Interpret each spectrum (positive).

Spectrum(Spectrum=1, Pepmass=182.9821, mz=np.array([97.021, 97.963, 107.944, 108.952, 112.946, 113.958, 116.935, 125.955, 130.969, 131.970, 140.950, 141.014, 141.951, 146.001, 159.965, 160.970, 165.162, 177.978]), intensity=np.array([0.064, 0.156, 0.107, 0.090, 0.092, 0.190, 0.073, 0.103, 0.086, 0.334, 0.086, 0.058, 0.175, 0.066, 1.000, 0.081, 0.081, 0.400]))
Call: Likely inorganic or metal-containing ion. A better scan would help confirm this. (p = 0.70). RT = 55 s

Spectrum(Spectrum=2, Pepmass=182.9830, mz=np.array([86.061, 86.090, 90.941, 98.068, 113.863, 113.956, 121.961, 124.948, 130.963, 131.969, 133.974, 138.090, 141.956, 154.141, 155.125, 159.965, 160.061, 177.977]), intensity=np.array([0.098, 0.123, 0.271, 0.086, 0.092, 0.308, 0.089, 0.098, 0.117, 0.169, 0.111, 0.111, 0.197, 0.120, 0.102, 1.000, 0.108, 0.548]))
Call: Likely inorganic or metal-containing ion. A better scan would help confirm this. (p = 0.78). RT = 56 s

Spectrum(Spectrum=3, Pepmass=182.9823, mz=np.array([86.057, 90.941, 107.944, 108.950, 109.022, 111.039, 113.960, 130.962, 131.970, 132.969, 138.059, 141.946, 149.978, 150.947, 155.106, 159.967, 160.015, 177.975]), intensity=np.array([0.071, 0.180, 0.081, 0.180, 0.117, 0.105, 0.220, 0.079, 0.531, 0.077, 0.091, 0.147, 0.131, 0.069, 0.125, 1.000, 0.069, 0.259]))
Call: Likely inorganic or metal-containing ion. A better scan would help confirm this. (p = 0.69). RT = 57 s

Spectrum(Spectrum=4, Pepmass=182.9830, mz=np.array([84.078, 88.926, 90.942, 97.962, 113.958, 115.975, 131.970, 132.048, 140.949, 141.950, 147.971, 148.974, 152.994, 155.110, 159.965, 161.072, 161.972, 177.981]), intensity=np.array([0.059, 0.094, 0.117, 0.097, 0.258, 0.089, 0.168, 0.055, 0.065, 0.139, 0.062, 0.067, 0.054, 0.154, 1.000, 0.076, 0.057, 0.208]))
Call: Likely inorganic or metal-containing ion. (p = 0.80). RT = 58 s

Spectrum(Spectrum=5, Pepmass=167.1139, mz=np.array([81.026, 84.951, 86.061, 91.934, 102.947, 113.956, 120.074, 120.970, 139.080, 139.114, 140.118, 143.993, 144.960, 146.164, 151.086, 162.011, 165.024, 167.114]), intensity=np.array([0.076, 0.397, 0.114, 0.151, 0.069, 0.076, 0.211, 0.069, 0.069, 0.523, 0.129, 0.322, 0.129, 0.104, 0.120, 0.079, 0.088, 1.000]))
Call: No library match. Formula: undetermined. RT = 58 s

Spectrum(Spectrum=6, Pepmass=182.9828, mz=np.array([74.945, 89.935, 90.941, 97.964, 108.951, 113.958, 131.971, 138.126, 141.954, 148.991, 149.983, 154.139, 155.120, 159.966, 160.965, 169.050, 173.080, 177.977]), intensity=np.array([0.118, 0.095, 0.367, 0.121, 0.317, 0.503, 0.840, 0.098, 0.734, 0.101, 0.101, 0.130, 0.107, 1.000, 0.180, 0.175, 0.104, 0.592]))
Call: Likely inorganic or metal-containing ion. A better scan would help confirm this. (p = 0.78). RT = 58 s

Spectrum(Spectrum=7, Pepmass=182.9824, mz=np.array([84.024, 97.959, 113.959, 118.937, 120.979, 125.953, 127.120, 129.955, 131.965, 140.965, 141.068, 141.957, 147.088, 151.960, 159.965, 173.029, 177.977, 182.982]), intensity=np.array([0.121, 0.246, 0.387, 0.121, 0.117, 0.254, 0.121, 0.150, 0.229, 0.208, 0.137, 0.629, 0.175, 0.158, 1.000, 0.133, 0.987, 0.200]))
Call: Likely inorganic or metal-containing ion. A better scan would help confirm this. (p = 0.64). RT = 59 s

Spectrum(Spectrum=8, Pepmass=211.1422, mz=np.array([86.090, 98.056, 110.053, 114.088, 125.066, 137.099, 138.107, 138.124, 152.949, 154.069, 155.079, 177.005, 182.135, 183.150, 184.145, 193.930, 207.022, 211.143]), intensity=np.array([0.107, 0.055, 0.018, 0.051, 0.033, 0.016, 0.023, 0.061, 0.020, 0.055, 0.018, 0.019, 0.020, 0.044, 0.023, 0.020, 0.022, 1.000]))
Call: Ion formula C11H19N2O2+; adduct and structure open. A better scan would help confirm this. RT = 59 s

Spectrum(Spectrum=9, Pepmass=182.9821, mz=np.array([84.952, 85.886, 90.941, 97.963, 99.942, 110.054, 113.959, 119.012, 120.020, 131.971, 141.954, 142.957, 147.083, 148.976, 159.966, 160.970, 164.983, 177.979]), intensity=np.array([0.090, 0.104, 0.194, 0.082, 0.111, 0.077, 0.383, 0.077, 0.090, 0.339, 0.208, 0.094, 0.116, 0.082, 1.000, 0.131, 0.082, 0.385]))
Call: Likely inorganic or metal-containing ion. A better scan would help confirm this. (p = 0.72). RT = 61 s

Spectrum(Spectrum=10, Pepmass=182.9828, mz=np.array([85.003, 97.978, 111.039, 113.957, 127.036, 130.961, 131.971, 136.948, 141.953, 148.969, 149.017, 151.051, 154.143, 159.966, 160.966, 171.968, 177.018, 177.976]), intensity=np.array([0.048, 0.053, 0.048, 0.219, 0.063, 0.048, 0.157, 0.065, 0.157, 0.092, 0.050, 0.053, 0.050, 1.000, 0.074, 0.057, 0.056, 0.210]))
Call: Likely inorganic or metal-containing ion. A better scan would help confirm this. (p = 0.76). RT = 62 s

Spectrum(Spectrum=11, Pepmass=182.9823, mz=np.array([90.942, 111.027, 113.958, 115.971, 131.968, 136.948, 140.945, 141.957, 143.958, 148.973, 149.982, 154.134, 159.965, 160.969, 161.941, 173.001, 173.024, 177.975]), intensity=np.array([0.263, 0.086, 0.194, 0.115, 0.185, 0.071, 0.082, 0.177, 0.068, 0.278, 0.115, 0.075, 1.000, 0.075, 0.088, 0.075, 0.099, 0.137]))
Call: Likely inorganic or metal-containing ion. A better scan would help confirm this. (p = 0.78). RT = 63 s

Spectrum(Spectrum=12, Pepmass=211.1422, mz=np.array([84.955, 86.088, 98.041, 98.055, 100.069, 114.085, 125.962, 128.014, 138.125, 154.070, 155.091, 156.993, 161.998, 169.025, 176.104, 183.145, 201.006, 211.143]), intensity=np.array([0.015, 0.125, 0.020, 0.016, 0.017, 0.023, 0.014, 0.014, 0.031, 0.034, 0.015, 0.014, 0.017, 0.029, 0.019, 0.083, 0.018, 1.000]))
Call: Ion formula C11H19N2O2+; adduct and structure open. A better scan would help confirm this. RT = 63 s

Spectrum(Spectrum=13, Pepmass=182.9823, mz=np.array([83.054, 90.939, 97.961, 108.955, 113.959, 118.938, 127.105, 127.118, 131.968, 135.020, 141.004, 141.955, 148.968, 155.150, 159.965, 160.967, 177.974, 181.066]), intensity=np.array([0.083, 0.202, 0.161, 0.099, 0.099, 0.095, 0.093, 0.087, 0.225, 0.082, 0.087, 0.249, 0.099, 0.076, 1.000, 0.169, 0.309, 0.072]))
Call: Likely inorganic or metal-containing ion. A better scan would help confirm this. (p = 0.78). RT = 63 s

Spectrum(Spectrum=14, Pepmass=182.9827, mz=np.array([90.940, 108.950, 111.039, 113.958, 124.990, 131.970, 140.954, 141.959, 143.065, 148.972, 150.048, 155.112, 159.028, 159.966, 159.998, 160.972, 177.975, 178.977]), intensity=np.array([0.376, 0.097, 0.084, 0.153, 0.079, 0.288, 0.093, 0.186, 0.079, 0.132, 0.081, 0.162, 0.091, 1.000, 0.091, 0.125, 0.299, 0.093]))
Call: Likely inorganic or metal-containing ion. A better scan would help confirm this. (p = 0.74). RT = 64 s

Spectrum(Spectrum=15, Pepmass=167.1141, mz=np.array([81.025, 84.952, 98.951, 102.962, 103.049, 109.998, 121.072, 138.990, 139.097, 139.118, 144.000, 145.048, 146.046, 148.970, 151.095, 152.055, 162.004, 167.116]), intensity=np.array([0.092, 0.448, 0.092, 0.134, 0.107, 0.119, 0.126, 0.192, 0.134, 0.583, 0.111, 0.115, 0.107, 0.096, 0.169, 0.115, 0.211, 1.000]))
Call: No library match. Formula: undetermined. Mass differences fit CO to 139.118, C2H6O to 121.072. RT = 65 s

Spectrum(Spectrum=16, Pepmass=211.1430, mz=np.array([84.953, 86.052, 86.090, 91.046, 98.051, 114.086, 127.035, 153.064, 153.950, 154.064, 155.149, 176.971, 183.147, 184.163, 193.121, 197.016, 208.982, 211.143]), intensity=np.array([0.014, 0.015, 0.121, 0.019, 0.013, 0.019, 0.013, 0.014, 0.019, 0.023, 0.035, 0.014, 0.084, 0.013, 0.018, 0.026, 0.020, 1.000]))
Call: Ion formula probably C11H19N2O2+. A better scan would help confirm this. RT = 69 s

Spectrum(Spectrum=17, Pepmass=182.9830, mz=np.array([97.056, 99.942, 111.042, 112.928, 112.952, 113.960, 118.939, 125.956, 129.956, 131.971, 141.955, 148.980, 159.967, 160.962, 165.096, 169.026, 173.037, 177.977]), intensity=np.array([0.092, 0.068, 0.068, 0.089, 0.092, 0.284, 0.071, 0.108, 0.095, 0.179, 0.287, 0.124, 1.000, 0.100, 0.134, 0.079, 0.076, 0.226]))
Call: Likely inorganic or metal-containing ion. A better scan would help confirm this. (p = 0.74). RT = 71 s

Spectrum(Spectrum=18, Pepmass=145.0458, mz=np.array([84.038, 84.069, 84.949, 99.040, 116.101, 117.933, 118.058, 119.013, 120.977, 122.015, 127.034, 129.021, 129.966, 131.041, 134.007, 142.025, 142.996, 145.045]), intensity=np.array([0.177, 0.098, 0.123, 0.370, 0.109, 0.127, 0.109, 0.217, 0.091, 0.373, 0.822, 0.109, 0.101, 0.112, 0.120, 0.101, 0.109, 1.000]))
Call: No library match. Formula: undetermined. Mass differences fit H2O to 127.034, CH2O2 to 99.040. RT = 72 s

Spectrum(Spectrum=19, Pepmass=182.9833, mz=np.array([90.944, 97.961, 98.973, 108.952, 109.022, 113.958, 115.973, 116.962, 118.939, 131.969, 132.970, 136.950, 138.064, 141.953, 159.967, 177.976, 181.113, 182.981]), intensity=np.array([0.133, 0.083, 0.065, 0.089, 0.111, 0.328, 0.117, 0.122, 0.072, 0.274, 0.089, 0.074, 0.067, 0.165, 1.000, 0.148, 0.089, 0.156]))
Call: Likely inorganic or metal-containing ion. A better scan would help confirm this. (p = 0.75). RT = 73 s

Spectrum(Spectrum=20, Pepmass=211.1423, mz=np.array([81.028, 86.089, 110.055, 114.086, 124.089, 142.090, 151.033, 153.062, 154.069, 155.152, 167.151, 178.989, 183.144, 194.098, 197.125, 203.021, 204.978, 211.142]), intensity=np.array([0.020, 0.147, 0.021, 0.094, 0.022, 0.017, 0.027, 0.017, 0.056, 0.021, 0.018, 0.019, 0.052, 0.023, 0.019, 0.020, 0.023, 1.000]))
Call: Ion formula probably C11H19N2O2+. A better scan would help confirm this. RT = 76 s

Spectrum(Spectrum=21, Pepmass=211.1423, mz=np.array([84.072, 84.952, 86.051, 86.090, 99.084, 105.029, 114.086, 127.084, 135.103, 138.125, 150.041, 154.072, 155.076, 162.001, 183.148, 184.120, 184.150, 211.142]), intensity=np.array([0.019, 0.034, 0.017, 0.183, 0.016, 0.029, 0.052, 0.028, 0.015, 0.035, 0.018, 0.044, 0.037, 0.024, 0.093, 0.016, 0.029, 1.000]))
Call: Ion formula C11H19N2O2+; adduct and structure open. A better scan would help confirm this. RT = 79 s

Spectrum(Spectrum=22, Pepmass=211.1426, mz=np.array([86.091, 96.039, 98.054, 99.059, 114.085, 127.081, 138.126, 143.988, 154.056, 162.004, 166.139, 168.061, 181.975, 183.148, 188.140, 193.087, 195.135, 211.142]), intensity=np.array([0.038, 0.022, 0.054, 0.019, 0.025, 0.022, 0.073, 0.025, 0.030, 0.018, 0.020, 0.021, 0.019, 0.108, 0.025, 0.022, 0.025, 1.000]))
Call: Ion formula C11H19N2O2+; adduct and structure open. A better scan would help confirm this. RT = 81 s

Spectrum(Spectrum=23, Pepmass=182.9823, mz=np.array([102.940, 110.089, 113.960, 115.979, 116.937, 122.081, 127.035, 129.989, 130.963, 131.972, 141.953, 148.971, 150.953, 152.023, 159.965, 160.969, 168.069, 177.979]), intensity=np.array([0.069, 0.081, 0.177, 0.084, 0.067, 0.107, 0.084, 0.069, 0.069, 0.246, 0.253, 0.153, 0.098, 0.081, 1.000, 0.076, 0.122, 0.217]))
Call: Likely inorganic or metal-containing ion. A better scan would help confirm this. (p = 0.78). RT = 84 s

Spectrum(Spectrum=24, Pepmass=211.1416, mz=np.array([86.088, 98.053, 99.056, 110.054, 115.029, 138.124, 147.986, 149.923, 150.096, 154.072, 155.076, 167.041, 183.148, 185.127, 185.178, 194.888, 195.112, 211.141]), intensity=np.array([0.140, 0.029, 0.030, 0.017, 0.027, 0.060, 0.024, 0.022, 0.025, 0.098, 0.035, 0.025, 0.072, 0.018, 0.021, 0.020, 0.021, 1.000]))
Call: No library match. Formula: undetermined. RT = 87 s

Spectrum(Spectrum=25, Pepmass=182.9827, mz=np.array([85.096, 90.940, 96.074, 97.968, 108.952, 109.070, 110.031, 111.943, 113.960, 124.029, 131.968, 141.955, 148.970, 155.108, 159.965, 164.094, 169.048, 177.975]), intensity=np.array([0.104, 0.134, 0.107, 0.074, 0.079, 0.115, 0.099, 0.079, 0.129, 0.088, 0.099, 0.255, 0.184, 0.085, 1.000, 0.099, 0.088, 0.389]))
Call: Likely inorganic or metal-containing ion. A better scan would help confirm this. (p = 0.77). RT = 89 s

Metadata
Acquired on: maXis
Method: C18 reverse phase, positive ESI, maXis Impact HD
Run type: blank
Dataset: HMP cultures full set
MassIVE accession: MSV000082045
